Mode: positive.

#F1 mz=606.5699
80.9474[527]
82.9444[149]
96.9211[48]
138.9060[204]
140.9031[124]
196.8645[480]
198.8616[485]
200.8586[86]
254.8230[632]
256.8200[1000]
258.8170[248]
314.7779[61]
Likely inorganic or metal-containing ion. tR 35 s.

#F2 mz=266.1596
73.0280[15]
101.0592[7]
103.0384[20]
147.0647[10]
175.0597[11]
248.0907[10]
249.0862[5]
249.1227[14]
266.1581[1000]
Likely formula C11H24NO6 ([M]+, ion C11H24NO6+). A better scan would help confirm this. tR 38 s.
Assigned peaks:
  73.0280 C3H5O2+
  101.0592 C5H9O2+
  103.0384 C4H7O3+
  147.0647 C6H11O4+
  266.1581 C11H24NO6+ (precursor)
Ranked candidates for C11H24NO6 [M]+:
  C[N+](C)(C)CCOC1OC(CO)C(O)C(O)C1O (0.29)
  C[N+](C)(C)CCOCC1OC(O)C(O)C(O)C1O (0.03)
  none of these (0.68)

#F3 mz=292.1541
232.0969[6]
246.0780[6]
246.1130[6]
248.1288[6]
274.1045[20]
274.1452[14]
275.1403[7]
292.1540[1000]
The ion is C16H22NO4+. A better scan would help confirm this. tR 40 s.

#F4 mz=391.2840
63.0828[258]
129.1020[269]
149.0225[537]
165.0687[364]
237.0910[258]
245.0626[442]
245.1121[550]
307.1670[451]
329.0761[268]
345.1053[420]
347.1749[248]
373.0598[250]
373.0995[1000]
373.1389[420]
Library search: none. No confident formula. Fragments with one fitting formula: 149.0225 C8H5O3+, 129.1020 C6H13N2O+. Possible markers: 149.0225 (phthalate). tR 48 s.

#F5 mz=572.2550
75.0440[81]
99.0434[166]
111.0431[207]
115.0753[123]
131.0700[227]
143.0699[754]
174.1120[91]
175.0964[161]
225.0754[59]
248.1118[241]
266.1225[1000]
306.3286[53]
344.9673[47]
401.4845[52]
Best ion formula, uncertain: C23H42NO15+. tR 58 s.
Assigned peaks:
  75.0440 C3H7O2+
  99.0434 C5H7O2+
  111.0431 C6H7O2+
  115.0753 C6H11O2+
  131.0700 C6H11O3+
  143.0699 C7H11O3+
  174.1120 C8H16NO3+
  175.0964 C8H15O4+
  225.0754 C11H13O5+
  248.1118 C10H18NO6+
  266.1225 C10H20NO7+

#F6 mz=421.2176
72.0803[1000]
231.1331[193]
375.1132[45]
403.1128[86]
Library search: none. Ranked ion formulas (unconfirmed): C18H33N2O9+ (44% of fragment height). Fragments with one fitting formula: 72.0803 C4H10N+. tR 63 s.

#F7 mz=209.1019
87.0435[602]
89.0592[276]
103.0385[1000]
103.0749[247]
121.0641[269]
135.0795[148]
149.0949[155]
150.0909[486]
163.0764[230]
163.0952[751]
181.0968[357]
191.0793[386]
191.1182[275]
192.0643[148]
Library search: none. No confident formula. Mass differences fit CH2O2 to 163.0952. Fragments with one fitting formula: 135.0795 C9H11O+, 103.0749 C5H11O2+, 103.0385 C4H7O3+, 89.0592 C4H9O2+, 87.0435 C4H7O2+. Possible markers: 89.0592 (polyethylene glycol unit). tR 87 s.

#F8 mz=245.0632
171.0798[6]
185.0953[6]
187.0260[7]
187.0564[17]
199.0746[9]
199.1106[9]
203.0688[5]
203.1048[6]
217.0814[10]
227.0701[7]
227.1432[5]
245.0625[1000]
Best ion formula, uncertain: C8H14NaO7+. tR 91 s.

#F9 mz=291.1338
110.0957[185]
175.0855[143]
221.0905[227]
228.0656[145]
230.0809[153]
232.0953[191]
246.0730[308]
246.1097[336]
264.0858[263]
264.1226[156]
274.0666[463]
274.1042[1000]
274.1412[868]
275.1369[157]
Best ion formula, uncertain: C15H19N2O4+. tR 105 s.

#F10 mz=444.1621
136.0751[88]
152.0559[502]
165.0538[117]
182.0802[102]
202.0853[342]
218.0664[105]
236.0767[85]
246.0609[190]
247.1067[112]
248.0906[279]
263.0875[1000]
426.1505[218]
Likely formula C19H21N7O6 ([M+H]+, ion C19H22N7O6+). Likely class: Carboxylic acids and derivatives. tR 119 s.
Assigned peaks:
  136.0751 C8H10NO+
  152.0559 C5H6N5O+
  165.0538 C9H9O3+
  182.0802 C9H12NO3+
  202.0853 C12H12NO2+
  218.0664 C9H8N5O2+
  236.0767 C9H10N5O3+
  246.0609 C10H8N5O3+
  247.1067 C13H15N2O3+
  248.0906 C13H14NO4+
  263.0875 C10H11N6O3+
  426.1505 C19H20N7O5+

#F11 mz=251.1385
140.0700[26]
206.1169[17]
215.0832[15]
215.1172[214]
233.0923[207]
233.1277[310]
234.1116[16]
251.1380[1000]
Likely formula C13H18N2O3 ([M+H]+, ion C13H19N2O3+). tR 148 s.
Assigned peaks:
  140.0700 C7H10NO2+
  206.1169 C12H16NO2+
  215.1172 C13H15N2O+
  233.1277 C13H17N2O2+
  234.1116 C13H16NO3+
  251.1380 C13H19N2O3+ (precursor)

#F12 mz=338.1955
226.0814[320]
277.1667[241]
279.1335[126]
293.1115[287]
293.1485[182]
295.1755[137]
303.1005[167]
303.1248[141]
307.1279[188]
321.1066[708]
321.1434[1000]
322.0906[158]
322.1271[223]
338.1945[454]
Best ion formula, uncertain: C18H28NO5+. This ion alone may not settle the call. Much of the strong signal is not assigned to this ion. tR 150 s.

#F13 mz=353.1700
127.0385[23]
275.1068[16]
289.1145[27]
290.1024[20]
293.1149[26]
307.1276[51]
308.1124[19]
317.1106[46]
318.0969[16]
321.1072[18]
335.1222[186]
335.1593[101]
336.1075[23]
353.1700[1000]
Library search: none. No confident formula. Mass differences fit H2O to 335.1593, C2H6O to 307.1276. Fragments with one fitting formula: 127.0385 C6H7O3+. tR 162 s.

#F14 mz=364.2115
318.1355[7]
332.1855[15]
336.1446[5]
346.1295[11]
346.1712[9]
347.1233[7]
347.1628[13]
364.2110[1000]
Best ion formula, uncertain: C20H30NO5+. tR 170 s.

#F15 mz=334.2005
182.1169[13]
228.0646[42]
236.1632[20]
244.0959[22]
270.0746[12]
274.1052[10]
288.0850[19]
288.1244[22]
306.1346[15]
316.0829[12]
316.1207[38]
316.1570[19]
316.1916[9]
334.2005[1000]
Likely metal adduct ion. tR 172 s.

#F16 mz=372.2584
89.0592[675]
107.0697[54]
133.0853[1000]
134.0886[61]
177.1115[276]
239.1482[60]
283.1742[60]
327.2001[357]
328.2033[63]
Likely formula C16H34O8 ([M+NH4]+, ion C16H38NO8+). Likely class: Organooxygen compounds. tR 175 s.
Assigned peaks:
  89.0592 C4H9O2+
  107.0697 C4H11O3+
  133.0853 C6H13O3+
  177.1115 C8H17O4+
  239.1482 C10H23O6+
  283.1742 C12H27O7+
  327.2001 C14H31O8+
Ranked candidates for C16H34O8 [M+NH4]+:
  CCOCCOCCOCCOCCOCCOCCOCCO (0.30)
  CCC(O)COCCOCCOCCOCCOCCOCCO (0.05)
  none of these (0.65)

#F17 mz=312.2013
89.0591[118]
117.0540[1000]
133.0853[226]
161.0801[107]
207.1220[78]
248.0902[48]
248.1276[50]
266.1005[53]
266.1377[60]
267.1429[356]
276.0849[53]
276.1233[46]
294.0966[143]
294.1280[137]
Likely formula C13H26O7 ([M+NH4]+, ion C13H30NO7+). A better scan would help confirm this. tR 180 s.
Assigned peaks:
  89.0591 C4H9O2+
  117.0540 C5H9O3+
  133.0853 C6H13O3+
  161.0801 C7H13O4+
  207.1220 C9H19O5+
  267.1429 C11H23O7+
Ranked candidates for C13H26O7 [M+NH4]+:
  CCOCCOCCOCCOCCOCC(=O)OC (0.10)
  none of these (0.90)

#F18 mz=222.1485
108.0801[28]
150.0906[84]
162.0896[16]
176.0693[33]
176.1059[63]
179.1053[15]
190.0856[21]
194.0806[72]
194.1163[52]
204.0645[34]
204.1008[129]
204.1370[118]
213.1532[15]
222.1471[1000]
The ion is C13H20NO2+. A better scan would help confirm this. tR 187 s.
Assigned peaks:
  108.0801 C7H10N+
  150.0906 C9H12NO+
  176.1059 C11H14NO+
  179.1053 C11H15O2+
  194.1163 C11H16NO2+
  204.1370 C13H18NO+
  222.1471 C13H20NO2+ (precursor)

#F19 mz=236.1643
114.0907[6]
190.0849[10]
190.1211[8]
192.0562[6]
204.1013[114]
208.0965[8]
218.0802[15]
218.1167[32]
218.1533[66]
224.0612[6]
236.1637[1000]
Likely formula C14H21NO2 ([M+H]+, ion C14H22NO2+). tR 200 s.

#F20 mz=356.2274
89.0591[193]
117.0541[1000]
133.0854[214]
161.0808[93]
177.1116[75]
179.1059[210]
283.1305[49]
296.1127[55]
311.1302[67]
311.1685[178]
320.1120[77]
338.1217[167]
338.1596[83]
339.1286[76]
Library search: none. Ranked ion formulas (unconfirmed): C15H34NO8+ (50% of fragment height). Mass differences fit C2H7N to 311.1685. Fragments with one fitting formula: 133.0854 C6H13O3+, 117.0541 C5H9O3+, 89.0591 C4H9O2+. Possible markers: 133.0854 (polyethylene glycol unit), 89.0591 (polyethylene glycol unit). tR 204 s.

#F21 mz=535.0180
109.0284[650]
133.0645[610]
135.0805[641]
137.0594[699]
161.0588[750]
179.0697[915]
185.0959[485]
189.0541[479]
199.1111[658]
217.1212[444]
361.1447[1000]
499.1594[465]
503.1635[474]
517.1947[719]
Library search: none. No confident formula. Fragments with one fitting formula: 137.0594 C8H9O2+, 109.0284 C6H5O2+. tR 213 s.

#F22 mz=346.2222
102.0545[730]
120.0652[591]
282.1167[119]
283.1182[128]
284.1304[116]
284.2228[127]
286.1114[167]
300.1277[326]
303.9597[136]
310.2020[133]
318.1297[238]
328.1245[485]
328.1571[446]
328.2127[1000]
Best ion formula, uncertain: C17H32NO6+. A better scan would help confirm this. tR 213 s.

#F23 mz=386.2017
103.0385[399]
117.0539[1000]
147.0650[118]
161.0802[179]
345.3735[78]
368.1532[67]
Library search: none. Ranked ion formulas (unconfirmed): C15H32NO10+ (82% of fragment height). Assuming C15H32NO10+: main product ions: 161.0802 C7H13O4+, 147.0650 C6H11O4+, 117.0539 C5H9O3+, 103.0385 C4H7O3+. tR 225 s.

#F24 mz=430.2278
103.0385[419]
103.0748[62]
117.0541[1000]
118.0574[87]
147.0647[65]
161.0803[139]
Likely COC(=O)COCCOCCOCCOCCOCCOCCOCC(=O)O (C17H32O11, [M+NH4]+). Likely class: Carboxylic acids and derivatives. tR 239 s.
Assigned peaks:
  103.0385 C4H7O3+
  103.0748 C5H11O2+
  117.0541 C5H9O3+ (piece *CCOCC(=O)OC)
  147.0647 C6H11O4+
  161.0803 C7H13O4+ (piece *CCOCCOCC(=O)OC)
Ranked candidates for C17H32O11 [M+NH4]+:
  COC(=O)COCCOCCOCCOCCOCCOCCOCC(=O)O (0.74)
  none of these (0.26)

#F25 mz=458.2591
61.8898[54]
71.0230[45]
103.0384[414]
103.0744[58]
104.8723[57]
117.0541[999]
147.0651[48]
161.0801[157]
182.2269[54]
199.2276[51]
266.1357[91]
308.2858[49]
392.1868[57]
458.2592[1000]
Tentatively COC(=O)CCOCCOCCOCCOCCOCCOCCOCC(=O)OC or a related isomer (C19H36O11, [M+NH4]+). Likely class: Carboxylic acids and derivatives. tR 240 s.
Assigned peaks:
  103.0384 C4H7O3+
  103.0744 C5H11O2+
  117.0541 C5H9O3+
  147.0651 C6H11O4+
  161.0801 C7H13O4+
  458.2592 C19H40NO11+ (precursor)
Ranked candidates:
  COC(=O)CCOCCOCCOCCOCCOCCOCCOCC(=O)OC as [M+NH4]+ (0.34)
  NOCCOCCOCCOCCOCCOCCOCCOCCOCCC(=O)O as [M+H]+ (0.16)
  COC(=O)CCOCCOCCOCCOCCOCCOCCOCCC(=O)O as [M+NH4]+ (0.03)
  none of these (0.47)

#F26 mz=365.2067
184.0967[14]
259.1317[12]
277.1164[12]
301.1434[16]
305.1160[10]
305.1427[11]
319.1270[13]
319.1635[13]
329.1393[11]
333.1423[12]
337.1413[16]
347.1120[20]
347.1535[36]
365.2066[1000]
Best ion formula, uncertain: C19H29N2O5+. This ion alone may not settle the call. tR 245 s.

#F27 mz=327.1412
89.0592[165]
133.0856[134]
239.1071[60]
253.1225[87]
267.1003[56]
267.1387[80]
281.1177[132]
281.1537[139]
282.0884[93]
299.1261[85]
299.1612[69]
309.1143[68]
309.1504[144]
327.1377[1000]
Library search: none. No confident formula. Fragments with one fitting formula: 133.0856 C6H13O3+, 89.0592 C4H9O2+. Possible markers: 133.0856 (polyethylene glycol unit), 89.0592 (polyethylene glycol unit). tR 256 s.

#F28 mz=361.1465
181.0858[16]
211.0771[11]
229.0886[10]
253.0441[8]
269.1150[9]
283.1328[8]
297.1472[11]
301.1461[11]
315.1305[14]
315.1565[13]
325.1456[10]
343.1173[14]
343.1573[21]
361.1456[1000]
Likely metal adduct ion. tR 258 s.

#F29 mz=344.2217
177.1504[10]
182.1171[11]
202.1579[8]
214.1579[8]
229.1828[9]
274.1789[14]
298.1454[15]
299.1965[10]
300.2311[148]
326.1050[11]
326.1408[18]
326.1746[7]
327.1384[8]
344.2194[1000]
Best ion formula, uncertain: C21H30NO3+. tR 270 s.
Assigned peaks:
  182.1171 C10H16NO2+
  202.1579 C14H20N+
  214.1579 C15H20N+
  274.1789 C17H24NO2+
  300.2311 C20H30NO+
  344.2194 C21H30NO3+ (precursor)
Ranked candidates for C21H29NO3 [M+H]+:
  CCc1cc(CCC2(C3CCCC3)CC(O)=CC(=O)O2)cc(CC)n1 (0.10)
  none of these (0.90)

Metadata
Source given for the study: environmental samples
Mass spectrometer: LTQ Orbitrap Elite
Extract: PPL solid-phase extraction
Material: seawater or river water
Latitude and longitude as deposited: 32.87 N, 117.26 W
Setting: surf zone
Method: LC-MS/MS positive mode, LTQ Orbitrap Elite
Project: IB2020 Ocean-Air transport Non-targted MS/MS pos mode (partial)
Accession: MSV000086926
